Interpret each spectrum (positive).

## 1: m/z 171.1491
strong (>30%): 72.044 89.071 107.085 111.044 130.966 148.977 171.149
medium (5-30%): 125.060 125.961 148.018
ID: Ion formula C9H19N2O+; adduct and structure open. A better scan would help confirm this. Much of the strong signal is not assigned to this ion. tR 2.0 min.

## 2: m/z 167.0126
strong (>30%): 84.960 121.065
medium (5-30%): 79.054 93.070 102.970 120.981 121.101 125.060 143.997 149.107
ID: Likely calcium adduct ion: CaC5H7N2O2+. A better scan would help confirm this. Confidence 0.87. tR 2.1 min.

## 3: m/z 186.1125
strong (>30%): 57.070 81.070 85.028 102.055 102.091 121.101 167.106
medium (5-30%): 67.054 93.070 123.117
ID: Likely formula C9H15NO3 ([M+H]+, ion C9H16NO3+). A better scan would help confirm this. Confidence 0.72. tR 2.0 min.
Assigned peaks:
57.070 C4H9+
67.054 C5H7+
81.070 C6H9+
85.028 C4H5O2+
93.070 C7H9+ (loss of C2H7NO3)
102.055 C4H8NO2+ (loss of C5H8O)
102.091 C5H12NO+ (loss of C4H4O2)
Possible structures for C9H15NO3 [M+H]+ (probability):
6% CC(=O)CC(=O)NC(=O)CC(C)C (in silico)
5% 2-methyl-N-(3-oxobutanoyl)butanamide, CCC(C)C(=O)NC(=O)CC(C)=O
3% N-(3-oxobutanoyl)pentanamide, CCCCC(=O)NC(=O)CC(C)=O
86% none of these

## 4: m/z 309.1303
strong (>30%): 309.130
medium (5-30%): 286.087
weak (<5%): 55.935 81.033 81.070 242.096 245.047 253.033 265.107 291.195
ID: Ion formula C14H22NaO6+; adduct and structure open. A better scan would help confirm this. tR 2.0 min.

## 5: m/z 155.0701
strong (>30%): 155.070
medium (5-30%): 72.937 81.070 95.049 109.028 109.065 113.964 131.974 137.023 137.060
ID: Likely formula C8H10O3 ([M+H]+, ion C8H11O3+). Confidence 0.76. tR 2.0 min.
Assigned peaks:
81.070 C6H9+ (loss of C2H2O3)
95.049 C6H7O+ (loss of C2H4O2)
109.028 C6H5O2+ (loss of C2H6O)
109.065 C7H9O+ (loss of CH2O2)
137.060 C8H9O2+ (loss of H2O)
155.070 C8H11O3+ (precursor)

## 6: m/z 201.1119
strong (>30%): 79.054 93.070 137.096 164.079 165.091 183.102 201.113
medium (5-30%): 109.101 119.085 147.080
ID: Likely formula C10H16O4 ([M+H]+, ion C10H17O4+). Confidence 0.89. tR 2.0 min.
Assigned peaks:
79.054 C6H7+
93.070 C7H9+
109.101 C8H13+ (loss of C2H4O4)
119.085 C9H11+ (loss of CH6O4)
137.096 C9H13O+ (loss of CH2O2 + H2O)
147.080 C10H11O+ (loss of 3 H2O)
165.091 C10H13O2+ (loss of 2 H2O)
183.102 C10H15O3+ (loss of H2O)
201.113 C10H17O4+ (precursor)

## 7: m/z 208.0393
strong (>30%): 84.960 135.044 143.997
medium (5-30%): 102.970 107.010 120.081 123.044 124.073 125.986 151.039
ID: Formula: undetermined. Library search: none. tR 2.0 min.

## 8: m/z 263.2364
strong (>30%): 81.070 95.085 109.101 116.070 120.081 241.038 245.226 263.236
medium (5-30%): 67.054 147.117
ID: Mass differences fit H2O to 245.226. Low-mass fragments fit 147.117 C11H15+, 109.101 C8H13+, 95.085 C7H11+, 81.070 C6H9+, 67.054 C5H7+. Formula: undetermined. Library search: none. tR 2.1 min.

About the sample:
Organism or sample type: Alternaria
Instrument: Q Exactive
Preparation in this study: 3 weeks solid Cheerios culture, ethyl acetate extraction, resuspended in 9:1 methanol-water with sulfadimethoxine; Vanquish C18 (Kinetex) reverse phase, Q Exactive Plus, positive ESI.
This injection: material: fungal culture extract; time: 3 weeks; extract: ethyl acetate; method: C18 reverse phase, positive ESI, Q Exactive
Study: Chemical and Genetic Fungal Diversity
Keywords: LCMS, ALTERNARIA
Repository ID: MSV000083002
